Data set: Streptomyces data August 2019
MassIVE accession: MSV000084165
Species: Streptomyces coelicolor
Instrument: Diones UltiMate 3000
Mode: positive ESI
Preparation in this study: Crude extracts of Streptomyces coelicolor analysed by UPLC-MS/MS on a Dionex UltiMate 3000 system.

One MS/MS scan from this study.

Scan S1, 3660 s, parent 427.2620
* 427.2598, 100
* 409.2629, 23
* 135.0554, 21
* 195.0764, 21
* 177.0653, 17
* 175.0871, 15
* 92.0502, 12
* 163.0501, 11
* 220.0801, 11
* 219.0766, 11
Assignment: Composition C25H35N2O4+; not identified further. This scan alone may not settle the call.
